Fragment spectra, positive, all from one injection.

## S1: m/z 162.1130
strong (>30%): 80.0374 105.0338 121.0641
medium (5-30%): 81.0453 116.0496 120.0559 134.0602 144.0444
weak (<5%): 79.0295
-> No formula scored well. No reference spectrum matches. tR 12.0 min.

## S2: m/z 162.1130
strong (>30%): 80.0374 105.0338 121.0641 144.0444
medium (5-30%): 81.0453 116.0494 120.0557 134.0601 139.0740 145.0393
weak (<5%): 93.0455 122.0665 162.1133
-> No formula scored well. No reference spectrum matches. tR 12.0 min.

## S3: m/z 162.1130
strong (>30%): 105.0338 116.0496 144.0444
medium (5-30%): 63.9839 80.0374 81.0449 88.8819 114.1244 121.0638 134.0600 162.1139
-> No formula scored well. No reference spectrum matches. tR 12.0 min.

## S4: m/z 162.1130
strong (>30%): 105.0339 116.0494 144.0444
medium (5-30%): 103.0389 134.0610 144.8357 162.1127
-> Low-mass fragments fit 103.0389 C4H7O3+. No formula scored well. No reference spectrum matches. tR 12.0 min.

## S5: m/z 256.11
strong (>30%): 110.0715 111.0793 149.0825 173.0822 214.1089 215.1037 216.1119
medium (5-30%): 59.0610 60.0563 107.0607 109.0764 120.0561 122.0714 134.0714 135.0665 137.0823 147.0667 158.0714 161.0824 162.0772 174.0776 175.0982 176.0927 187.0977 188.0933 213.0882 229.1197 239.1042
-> Probably not a sample metabolite as such: magnesium adduct ion, MgC18H16+. Confidence 0.51. tR 12.0 min.

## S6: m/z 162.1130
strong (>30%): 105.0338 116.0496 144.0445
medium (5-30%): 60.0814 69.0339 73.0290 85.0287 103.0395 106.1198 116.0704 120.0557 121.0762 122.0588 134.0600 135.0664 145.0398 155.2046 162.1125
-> Low-mass fragments fit 116.0704 C5H10NO2+, 103.0395 C4H7O3+. No formula scored well. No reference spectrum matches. tR 12.0 min.

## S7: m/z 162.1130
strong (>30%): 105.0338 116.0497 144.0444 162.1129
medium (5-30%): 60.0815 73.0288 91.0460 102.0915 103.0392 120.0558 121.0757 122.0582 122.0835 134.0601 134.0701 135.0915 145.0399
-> Low-mass fragments fit 103.0392 C4H7O3+, 102.0915 C5H12NO+, 73.0288 C3H5O2+. No formula scored well. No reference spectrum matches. tR 12.0 min.

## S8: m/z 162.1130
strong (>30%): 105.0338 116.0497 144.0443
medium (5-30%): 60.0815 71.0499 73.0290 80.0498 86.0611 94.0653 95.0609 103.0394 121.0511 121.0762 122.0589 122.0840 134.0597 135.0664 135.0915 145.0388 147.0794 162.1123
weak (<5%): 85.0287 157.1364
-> Low-mass fragments fit 135.0915 C8H11N2+, 103.0394 C4H7O3+. No formula scored well. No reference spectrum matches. tR 12.0 min.

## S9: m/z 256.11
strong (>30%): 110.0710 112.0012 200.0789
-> Reads as inorganic or metal-containing ion. A better scan would help confirm this. Confidence 0.78. tR 12.1 min.

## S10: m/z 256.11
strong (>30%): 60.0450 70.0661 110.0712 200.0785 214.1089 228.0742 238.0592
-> Reads as inorganic or metal-containing ion. A better scan would help confirm this. Confidence 0.78. tR 12.1 min.

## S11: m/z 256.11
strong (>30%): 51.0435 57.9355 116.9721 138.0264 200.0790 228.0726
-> Reads as inorganic or metal-containing ion. A better scan would help confirm this. Confidence 0.78. tR 12.1 min.

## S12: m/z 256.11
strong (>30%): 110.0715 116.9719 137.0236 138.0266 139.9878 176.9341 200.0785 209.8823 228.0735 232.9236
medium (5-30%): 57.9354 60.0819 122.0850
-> Reads as inorganic or metal-containing ion. A better scan would help confirm this. Confidence 0.78. tR 12.1 min.

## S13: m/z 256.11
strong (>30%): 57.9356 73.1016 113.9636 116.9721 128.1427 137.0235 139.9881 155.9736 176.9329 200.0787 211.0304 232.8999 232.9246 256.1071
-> Reads as inorganic or metal-containing ion. A better scan would help confirm this. Confidence 0.78. tR 12.1 min.

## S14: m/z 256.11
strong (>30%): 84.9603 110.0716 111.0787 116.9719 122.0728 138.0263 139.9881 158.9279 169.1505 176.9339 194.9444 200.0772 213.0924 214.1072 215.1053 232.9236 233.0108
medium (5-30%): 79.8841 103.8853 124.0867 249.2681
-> Reads as inorganic or metal-containing ion. A better scan would help confirm this. Confidence 0.78. tR 12.1 min.

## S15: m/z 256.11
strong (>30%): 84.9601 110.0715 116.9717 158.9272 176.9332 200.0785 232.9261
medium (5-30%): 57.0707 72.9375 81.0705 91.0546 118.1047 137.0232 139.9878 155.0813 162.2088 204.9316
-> Reads as inorganic or metal-containing ion. A better scan would help confirm this. Confidence 0.78. tR 12.1 min.

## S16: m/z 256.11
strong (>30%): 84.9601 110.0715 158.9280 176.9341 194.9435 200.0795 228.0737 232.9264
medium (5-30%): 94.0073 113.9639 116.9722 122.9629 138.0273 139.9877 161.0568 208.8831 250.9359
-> Reads as inorganic or metal-containing ion. A better scan would help confirm this. Confidence 0.78. tR 12.2 min.

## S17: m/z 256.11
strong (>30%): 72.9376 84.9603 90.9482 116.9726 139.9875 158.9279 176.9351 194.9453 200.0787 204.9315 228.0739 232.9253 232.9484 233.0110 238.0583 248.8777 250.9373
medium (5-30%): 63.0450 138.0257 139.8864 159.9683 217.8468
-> Reads as inorganic or metal-containing ion. A better scan would help confirm this. Confidence 0.78. tR 12.2 min.

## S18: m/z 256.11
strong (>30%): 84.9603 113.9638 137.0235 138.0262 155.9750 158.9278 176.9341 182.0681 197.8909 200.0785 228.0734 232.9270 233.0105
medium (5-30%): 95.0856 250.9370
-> Reads as inorganic or metal-containing ion. A better scan would help confirm this. Confidence 0.78. tR 12.2 min.

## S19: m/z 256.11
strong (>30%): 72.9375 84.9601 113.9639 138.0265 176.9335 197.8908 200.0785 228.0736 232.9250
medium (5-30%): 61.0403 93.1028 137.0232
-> Reads as inorganic or metal-containing ion. A better scan would help confirm this. Confidence 0.78. tR 12.2 min.

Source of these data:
Source given for the study: chemicals
Instrument: Q Exactive Plus
Dose: 10 uM
Treatment: wipe 5 sec, swab rinsed
Material: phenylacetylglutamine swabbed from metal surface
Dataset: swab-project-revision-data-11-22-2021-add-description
Keywords: mass spectrometry, Phenylacetylglutamine
Accession: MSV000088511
